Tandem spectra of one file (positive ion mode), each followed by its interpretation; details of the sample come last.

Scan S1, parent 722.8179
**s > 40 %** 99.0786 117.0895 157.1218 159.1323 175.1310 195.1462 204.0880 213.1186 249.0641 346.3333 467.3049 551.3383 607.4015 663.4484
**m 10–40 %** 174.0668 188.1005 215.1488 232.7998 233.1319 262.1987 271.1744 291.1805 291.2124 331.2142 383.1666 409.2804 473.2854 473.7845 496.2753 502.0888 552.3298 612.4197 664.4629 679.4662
Tentative composition C16H13BrKO21S2+. Much of the strong signal is not assigned to this ion. Eluted at 7.2 min.

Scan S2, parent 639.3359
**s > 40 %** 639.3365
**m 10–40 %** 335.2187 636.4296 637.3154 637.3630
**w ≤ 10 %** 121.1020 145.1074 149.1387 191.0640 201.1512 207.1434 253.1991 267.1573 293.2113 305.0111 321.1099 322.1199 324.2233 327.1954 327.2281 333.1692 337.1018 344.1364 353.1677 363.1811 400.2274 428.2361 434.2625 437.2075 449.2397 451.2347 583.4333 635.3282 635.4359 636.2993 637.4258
Low-mass fragments fit 149.1387 C5H17N4O+, 121.1020 C9H13+. Eluted at 4.1 min.

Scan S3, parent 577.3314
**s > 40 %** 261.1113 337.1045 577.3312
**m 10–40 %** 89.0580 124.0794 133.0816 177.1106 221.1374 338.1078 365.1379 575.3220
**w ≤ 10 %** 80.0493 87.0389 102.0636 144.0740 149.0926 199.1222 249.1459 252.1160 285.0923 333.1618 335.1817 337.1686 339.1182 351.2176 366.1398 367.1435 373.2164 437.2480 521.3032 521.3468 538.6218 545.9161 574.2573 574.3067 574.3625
Low-mass fragments fit 89.0580 C4H9O2+, 80.0493 C5H6N+. Eluted at 3.5 min.

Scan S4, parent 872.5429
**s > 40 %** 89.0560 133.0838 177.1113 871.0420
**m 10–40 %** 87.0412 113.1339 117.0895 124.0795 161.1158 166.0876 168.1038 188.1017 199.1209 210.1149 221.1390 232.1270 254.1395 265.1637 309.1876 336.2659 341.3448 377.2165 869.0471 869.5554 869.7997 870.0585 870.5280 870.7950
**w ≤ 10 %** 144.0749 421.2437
Likely OCCOCCOCCOCCOCCOCCOCCOCCOCCOCCOCCOCCOCCOCCOCCOCCOCCOCCOCCO (C38H78O20, [M+NH4]+). Eluted at 5.3 min.

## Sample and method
Organism or sample type: Homo sapiens
Instrument: maXis
Sample metadata: material: skin; clinical group: healthy
Project: DrugMetabolism
